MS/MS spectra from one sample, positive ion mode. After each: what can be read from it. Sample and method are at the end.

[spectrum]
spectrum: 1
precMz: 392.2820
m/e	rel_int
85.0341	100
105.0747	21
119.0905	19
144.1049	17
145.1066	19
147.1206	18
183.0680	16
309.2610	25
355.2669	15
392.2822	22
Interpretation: Composition C23H38NO4+; not identified further. Much of the strong signal is not assigned to this ion. It comes off at 6.0 min.

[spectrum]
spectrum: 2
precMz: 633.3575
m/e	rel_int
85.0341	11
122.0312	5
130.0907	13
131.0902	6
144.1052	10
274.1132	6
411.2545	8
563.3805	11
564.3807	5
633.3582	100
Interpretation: No confident formula. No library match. It comes off at 6.0 min.

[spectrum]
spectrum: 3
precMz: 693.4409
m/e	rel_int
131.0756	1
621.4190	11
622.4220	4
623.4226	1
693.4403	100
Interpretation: C33H66NaO13+; most likely C33H66O13 as [M+Na]+. No structure assigned. This ion alone may not settle the call. It comes off at 6.0 min.
Fragment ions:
- 621.4190 C30H62NaO11+ loss of C3H4O2
- 693.4403 precursor

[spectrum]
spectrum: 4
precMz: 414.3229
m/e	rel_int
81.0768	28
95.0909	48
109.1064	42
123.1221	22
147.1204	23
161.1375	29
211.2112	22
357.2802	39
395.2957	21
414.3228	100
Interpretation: Tentative composition C23H44NO5+. Much of the strong signal is not assigned to this ion. It comes off at 6.1 min.

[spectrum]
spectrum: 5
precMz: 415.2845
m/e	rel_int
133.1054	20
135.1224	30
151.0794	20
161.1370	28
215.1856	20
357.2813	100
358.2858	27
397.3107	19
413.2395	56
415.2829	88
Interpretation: Composition C24H40NaO4+; not identified further. A better scan would help confirm this. Much of the strong signal is not assigned to this ion. It comes off at 6.2 min.

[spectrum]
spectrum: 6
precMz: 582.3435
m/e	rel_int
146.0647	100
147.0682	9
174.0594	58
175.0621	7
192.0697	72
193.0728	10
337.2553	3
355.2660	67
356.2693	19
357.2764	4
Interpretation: Tentative composition C34H48NO7+. A better scan would help confirm this. It comes off at 6.2 min.

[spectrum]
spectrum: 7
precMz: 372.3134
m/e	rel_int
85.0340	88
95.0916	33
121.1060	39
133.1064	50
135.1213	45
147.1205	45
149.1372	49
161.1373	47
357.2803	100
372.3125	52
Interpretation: Tentative composition C21H42NO4+. Much of the strong signal is not assigned to this ion. It comes off at 6.3 min.

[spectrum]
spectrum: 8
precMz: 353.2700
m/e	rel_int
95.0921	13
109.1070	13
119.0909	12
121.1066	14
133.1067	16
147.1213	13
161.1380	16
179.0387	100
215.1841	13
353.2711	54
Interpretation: Tentative composition C21H37O4+. A better scan would help confirm this. Much of the strong signal is not assigned to this ion. It comes off at 6.3 min.

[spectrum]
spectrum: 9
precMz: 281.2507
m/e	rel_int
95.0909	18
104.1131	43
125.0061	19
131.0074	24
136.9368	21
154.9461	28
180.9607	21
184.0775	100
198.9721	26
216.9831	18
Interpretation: Tentative composition C18H33O2+. This spectrum alone may not be enough to confirm it. Much of the strong signal is not assigned to this ion. It comes off at 6.3 min.

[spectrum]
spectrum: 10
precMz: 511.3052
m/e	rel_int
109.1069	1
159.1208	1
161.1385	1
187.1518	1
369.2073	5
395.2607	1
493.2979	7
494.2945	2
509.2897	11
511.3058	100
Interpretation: Tentative composition C29H44NaO6+. A better scan would help confirm this. It comes off at 6.4 min.

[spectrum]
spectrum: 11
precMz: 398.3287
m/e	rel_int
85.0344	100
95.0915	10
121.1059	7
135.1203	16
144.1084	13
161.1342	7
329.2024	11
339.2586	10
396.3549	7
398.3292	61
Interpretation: Composition C23H44NO4+; not identified further. Much of the strong signal is not assigned to this ion. It comes off at 6.4 min.

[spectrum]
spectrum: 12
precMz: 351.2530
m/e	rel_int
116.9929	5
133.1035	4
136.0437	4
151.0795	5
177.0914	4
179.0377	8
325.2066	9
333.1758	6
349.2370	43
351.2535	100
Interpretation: Composition C19H36NaO4+; not identified further. This ion alone may not settle the call. It comes off at 6.5 min.

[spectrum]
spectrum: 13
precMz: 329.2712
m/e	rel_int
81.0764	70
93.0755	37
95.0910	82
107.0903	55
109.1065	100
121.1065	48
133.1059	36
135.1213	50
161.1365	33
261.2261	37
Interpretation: Composition C19H37O4+; not identified further. Much of the strong signal is not assigned to this ion. It comes off at 6.5 min.

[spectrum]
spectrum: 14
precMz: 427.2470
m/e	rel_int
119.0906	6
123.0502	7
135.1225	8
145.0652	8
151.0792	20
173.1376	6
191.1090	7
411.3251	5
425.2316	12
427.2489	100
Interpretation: Tentative composition C24H36NaO5+. A better scan would help confirm this. It comes off at 6.5 min.

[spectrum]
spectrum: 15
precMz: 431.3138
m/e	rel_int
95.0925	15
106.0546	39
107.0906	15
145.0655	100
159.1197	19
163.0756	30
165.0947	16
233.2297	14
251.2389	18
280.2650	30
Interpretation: Tentative composition C22H43N2O6+. It comes off at 6.6 min.
Fragment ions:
- 145.0655 C10H9O+
- 163.0756 C10H11O2+
- 251.2389 C17H31O+
- 280.2650 C18H34NO+

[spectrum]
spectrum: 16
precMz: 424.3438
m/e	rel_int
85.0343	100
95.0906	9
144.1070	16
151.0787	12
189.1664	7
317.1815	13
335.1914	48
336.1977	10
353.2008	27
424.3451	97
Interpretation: Tentative composition C25H46NO4+. Much of the strong signal is not assigned to this ion. It comes off at 6.6 min.

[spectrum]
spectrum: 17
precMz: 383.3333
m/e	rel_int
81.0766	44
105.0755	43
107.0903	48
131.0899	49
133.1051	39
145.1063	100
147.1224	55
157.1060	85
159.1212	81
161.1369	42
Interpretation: Composition C27H43O+; not identified further. Much of the strong signal is not assigned to this ion. It comes off at 6.6 min.

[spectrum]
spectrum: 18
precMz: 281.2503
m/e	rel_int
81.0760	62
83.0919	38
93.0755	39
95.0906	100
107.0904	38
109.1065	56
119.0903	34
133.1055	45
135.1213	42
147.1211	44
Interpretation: Composition C18H33O2+; not identified further. Much of the strong signal is not assigned to this ion. It comes off at 6.7 min.

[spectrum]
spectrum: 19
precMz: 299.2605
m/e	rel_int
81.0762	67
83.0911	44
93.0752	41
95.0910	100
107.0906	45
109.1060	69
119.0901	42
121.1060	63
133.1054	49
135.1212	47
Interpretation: Composition C18H35O3+; not identified further. A better scan would help confirm this. Much of the strong signal is not assigned to this ion. It comes off at 6.7 min.

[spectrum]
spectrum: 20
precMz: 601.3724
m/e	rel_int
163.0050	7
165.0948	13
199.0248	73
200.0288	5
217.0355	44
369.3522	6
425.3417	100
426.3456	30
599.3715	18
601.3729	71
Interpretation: Tentative composition C33H54NaO8+. This ion alone may not settle the call. It comes off at 6.8 min.
Fragment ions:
- 199.0248 C8H7O6+
- 217.0355 C8H9O7+
- 425.3417 C27H46NaO2+
- 601.3729 precursor

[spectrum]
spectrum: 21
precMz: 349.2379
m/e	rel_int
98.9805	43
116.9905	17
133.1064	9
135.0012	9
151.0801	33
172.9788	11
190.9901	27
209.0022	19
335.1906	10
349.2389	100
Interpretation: Tentative composition C21H33O4+. A better scan would help confirm this. Much of the strong signal is not assigned to this ion. It comes off at 6.8 min.

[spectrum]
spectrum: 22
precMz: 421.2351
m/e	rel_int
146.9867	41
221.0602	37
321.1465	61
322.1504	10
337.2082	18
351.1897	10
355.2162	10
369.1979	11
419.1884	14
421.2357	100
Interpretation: [M+Na]+ of C18H39O7P; best candidate, uncertain: Tri(butoxyethyl)phosphate, CCCCOCCOP(=O)(OCCOCCCC)OCCOCCCC. It comes off at 6.8 min.

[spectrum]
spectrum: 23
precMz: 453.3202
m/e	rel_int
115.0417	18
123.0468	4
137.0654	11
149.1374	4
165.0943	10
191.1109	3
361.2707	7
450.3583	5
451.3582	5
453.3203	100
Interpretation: Composition C24H46NaO6+; not identified further. A better scan would help confirm this. It comes off at 6.8 min.

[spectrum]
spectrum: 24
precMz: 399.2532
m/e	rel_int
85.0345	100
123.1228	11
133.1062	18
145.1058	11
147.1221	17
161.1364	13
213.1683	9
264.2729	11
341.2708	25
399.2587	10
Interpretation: Tentative composition C18H40O7P+. This ion alone may not settle the call. Much of the strong signal is not assigned to this ion. It comes off at 6.8 min.

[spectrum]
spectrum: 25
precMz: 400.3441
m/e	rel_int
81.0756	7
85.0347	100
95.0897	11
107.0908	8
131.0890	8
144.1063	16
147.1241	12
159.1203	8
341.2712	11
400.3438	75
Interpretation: Composition C23H46NO4+; not identified further. Much of the strong signal is not assigned to this ion. It comes off at 6.9 min.

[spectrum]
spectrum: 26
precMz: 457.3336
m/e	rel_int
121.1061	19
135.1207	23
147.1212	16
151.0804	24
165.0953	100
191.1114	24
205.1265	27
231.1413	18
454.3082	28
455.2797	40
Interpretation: Tentative composition C29H45O4+. Much of the strong signal is not assigned to this ion. It comes off at 6.9 min.

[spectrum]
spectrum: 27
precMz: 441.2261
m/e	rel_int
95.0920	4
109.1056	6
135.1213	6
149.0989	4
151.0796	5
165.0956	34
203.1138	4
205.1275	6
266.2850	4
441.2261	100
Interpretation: Composition C24H34NaO6+; not identified further. A better scan would help confirm this. It comes off at 6.9 min.

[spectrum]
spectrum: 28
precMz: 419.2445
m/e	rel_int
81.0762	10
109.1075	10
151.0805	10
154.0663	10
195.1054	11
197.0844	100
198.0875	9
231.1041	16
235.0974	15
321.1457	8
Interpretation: Tentative composition C24H35O6+. A better scan would help confirm this. Much of the strong signal is not assigned to this ion. It comes off at 6.9 min.

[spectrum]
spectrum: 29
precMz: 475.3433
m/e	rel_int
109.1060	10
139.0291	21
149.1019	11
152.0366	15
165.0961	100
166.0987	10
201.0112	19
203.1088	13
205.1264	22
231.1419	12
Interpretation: Tentative composition C29H47O5+. Much of the strong signal is not assigned to this ion. It comes off at 7.0 min.

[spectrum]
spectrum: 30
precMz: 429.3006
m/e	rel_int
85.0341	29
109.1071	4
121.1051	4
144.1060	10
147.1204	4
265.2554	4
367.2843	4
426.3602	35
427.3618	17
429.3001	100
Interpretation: C25H42NaO4+; most likely C25H42O4 as [M+Na]+. No structure assigned. It comes off at 7.0 min.

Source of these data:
Organism or sample type: Mus musculus
Mass spectrometer: impact
Method: LC-MS C18 positive ESI, maXis Impact
Time: day 0 post-infection
Health: Chagas disease (infected)
Infection phase: pre
Latitude and longitude as deposited: 32.84 N, 117.26 W
Extract: 50% methanol
Material: feces
Treatment: Trypanosoma cruzi infection (CL+Luc)
Tags: Chagas, fecal, Trypanosoma cruzi
Accession: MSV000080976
